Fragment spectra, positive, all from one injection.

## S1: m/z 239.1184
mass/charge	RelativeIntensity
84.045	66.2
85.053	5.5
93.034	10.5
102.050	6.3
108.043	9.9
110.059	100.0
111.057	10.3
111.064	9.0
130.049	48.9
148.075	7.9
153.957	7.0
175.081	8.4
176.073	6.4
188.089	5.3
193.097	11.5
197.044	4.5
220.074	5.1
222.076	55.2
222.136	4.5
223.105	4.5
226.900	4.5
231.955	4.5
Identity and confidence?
Low-mass fragments fit 111.057 C5H7N2O+, 84.045 C4H6NO+. Possible markers: 84.045 (glutamate or glutamine fragment). No formula scored well. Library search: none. Elutes at 2.6 min.

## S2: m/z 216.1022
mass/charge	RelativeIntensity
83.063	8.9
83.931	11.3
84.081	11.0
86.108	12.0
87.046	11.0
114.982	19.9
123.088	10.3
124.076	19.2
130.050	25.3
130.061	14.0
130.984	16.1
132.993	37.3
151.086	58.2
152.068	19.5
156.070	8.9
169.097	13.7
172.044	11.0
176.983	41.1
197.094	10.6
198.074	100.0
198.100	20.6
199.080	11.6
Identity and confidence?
Low-mass fragments fit 87.046 C4H7O2+, 84.081 C5H10N+. No formula scored well. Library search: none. Elutes at 1.5 min.

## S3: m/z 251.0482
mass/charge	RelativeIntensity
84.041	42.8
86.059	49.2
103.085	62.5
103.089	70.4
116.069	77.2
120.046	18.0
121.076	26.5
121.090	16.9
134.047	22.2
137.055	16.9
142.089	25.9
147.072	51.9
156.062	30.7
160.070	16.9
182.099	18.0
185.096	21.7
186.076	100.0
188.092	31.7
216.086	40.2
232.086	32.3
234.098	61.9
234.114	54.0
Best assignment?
Low-mass fragments fit 86.059 C4H8NO+. No formula scored well. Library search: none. Elutes at 0.7 min.

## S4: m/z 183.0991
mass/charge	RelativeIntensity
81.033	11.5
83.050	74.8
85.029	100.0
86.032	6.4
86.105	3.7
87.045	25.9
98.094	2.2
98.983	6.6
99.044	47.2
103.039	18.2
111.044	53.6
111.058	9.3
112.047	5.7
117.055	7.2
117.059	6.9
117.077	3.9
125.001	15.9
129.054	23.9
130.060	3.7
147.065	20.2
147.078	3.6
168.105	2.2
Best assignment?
Low-mass fragments fit 103.039 C4H7O3+, 87.045 C4H7O2+. No formula scored well. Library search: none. Elutes at 0.8 min.

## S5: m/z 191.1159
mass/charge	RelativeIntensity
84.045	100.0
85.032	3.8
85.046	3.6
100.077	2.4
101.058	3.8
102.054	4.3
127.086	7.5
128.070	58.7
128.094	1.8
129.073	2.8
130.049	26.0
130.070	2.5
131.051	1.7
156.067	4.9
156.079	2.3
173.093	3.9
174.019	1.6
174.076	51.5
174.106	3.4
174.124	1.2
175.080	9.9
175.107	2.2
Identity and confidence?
Ranked ion formulas (unconfirmed): C6H15N4O3+ 0.20. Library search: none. Elutes at 0.8 min.

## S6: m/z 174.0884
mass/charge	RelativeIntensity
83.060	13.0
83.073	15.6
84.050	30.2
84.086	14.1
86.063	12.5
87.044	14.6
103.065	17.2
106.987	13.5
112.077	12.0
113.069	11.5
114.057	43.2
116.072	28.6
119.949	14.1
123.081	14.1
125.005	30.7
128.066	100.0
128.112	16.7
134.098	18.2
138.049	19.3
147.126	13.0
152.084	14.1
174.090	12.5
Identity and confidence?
Tentative composition C6H12N3O3+. This spectrum alone may not be enough to confirm it. Much of the strong signal is not assigned to this ion. Elutes at 0.8 min.

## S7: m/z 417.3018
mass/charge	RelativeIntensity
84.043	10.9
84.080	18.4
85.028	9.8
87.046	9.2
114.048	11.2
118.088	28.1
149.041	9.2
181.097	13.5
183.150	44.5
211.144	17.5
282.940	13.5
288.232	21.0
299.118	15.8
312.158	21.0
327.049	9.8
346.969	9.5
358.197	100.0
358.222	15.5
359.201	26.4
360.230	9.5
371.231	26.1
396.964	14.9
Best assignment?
Precursor loses C3H9N to 358.222. Low-mass fragments fit 118.088 C5H12NO2+, 87.046 C4H7O2+, 84.080 C5H10N+. Possible markers: 84.080 (lysine or pipecolate immonium). No formula scored well. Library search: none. Elutes at 1.1 min.

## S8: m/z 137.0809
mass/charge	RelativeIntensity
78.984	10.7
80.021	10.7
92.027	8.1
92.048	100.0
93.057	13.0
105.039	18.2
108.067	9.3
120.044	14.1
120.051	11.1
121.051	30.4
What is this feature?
Ranked ion formulas (unconfirmed): C5H13O4+ 0.38. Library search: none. Elutes at 3.2 min.

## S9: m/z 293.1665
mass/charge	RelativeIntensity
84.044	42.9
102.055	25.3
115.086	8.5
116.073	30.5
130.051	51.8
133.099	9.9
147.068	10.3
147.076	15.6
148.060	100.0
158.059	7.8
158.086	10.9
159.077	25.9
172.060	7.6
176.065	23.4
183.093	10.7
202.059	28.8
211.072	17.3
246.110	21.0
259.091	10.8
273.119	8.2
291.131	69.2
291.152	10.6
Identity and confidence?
Low-mass fragments fit 116.073 C5H10NO2+, 115.086 C5H11N2O+, 102.055 C4H8NO2+. No formula scored well. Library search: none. Elutes at 0.8 min.

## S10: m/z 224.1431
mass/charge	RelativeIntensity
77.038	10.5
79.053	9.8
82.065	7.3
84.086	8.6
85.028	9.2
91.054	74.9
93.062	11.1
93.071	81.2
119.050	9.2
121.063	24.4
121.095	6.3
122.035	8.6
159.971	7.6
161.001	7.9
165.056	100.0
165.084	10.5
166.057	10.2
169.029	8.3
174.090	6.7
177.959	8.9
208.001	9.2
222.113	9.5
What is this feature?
Low-mass fragments fit 93.071 C7H9+. Ranked ion formulas (unconfirmed): C16H18N+ 0.42. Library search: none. Elutes at 3.5 min.

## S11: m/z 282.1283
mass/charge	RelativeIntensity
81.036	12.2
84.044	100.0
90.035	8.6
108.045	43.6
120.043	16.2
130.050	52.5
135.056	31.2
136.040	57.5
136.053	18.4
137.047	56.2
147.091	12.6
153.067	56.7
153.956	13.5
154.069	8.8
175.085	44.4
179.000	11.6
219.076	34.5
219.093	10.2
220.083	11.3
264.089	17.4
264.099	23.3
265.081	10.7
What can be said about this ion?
Ranked ion formulas (unconfirmed): C13H17FN3O3+ 0.33. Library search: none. Elutes at 1.9 min.

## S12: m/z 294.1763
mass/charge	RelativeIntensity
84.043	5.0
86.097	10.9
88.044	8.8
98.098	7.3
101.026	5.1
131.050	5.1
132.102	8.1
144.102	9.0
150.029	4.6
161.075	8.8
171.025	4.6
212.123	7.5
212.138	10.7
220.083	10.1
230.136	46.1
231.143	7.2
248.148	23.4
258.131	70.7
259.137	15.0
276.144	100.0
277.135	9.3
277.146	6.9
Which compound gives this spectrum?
Low-mass fragments fit 98.098 C6H12N+, 86.097 C5H12N+. No formula scored well. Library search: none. Elutes at 3.3 min.

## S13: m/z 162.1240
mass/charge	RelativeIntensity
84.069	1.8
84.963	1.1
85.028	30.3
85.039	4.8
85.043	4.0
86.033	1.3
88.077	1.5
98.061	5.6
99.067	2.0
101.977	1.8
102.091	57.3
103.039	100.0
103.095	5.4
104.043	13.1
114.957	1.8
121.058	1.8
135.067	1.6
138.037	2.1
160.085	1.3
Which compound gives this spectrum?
Ranked ion formulas (unconfirmed): C6H16N3O2+ 0.40. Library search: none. Elutes at 0.8 min.

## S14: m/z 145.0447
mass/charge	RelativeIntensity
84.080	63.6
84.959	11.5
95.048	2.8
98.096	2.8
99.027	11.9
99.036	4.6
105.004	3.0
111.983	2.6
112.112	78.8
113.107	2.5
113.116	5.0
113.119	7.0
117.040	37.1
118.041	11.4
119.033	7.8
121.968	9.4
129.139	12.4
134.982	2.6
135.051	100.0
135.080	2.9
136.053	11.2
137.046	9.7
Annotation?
No formula scored well. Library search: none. Elutes at 0.6 min.

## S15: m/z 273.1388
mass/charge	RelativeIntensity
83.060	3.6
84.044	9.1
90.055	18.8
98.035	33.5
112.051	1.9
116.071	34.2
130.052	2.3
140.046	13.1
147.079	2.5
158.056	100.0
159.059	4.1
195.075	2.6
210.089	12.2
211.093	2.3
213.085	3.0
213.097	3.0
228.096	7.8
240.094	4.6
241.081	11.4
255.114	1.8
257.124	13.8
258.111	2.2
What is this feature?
Low-mass fragments fit 116.071 C5H10NO2+, 90.055 C3H8NO2+. No formula scored well. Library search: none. Elutes at 0.8 min.

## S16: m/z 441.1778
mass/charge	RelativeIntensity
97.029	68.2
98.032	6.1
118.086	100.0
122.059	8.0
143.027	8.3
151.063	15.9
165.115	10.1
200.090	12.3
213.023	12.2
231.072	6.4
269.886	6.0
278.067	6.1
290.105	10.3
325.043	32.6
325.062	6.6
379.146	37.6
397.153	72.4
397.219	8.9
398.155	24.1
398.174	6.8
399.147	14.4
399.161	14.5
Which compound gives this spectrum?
Precursor loses C2H2O to 399.161. Low-mass fragments fit 118.086 C5H12NO2+. No formula scored well. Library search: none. Elutes at 1.1 min.

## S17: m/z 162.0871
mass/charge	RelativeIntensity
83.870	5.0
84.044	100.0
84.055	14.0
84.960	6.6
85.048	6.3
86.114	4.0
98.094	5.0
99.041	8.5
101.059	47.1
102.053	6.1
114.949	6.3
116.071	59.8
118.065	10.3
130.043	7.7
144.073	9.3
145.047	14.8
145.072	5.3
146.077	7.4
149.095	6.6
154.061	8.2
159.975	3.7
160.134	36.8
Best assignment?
Low-mass fragments fit 116.071 C5H10NO2+. Ranked ion formulas (unconfirmed): C5H12N3O3+ 0.36. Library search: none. Elutes at 1.2 min.

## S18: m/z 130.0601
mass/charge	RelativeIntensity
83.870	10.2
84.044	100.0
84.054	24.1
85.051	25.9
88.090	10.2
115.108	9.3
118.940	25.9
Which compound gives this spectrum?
Precursor loses CH2O2 to 84.054. Low-mass fragments fit 84.054 C3H6N3+. No formula scored well. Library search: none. Elutes at 2.1 min.

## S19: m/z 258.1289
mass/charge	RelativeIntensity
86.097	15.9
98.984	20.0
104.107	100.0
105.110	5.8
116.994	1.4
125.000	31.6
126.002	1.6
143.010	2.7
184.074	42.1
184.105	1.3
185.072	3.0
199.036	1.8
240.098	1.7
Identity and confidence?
Low-mass fragments fit 104.107 C5H14NO+, 86.097 C5H12N+. Possible markers: 104.107 (choline). No formula scored well. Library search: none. Elutes at 0.7 min.

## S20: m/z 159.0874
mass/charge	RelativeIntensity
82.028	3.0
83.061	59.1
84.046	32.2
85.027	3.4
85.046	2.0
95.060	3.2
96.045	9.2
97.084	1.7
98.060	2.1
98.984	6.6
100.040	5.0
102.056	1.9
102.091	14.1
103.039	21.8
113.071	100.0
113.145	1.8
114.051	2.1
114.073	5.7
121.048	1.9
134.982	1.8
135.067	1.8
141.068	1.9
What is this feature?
Low-mass fragments fit 103.039 C4H7O3+, 84.046 C4H6NO+. Possible markers: 84.046 (glutamate or glutamine fragment). Ranked ion formulas (unconfirmed): C5H11N4O2+ 0.44. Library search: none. Elutes at 0.7 min.

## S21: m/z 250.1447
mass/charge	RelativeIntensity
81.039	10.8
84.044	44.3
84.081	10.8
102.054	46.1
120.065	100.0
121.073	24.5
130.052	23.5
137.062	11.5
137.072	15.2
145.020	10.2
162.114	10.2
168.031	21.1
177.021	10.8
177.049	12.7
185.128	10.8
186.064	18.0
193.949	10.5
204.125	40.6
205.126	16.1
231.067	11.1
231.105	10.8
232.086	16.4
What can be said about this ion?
Low-mass fragments fit 120.065 C4H10NO3+, 102.054 C4H8NO2+, 84.081 C5H10N+. Ranked ion formulas (unconfirmed): C14H20NO3+ 0.12. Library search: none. Elutes at 1.1 min.

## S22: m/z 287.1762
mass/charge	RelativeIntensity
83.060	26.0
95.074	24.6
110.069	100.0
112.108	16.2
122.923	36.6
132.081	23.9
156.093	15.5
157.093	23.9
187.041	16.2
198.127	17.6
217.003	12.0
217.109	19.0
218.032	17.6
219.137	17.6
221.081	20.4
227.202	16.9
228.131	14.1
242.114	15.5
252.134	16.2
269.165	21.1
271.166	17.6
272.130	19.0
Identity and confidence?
Precursor loses H2O to 269.165, C2H7N to 242.114. No formula scored well. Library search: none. Elutes at 0.7 min.
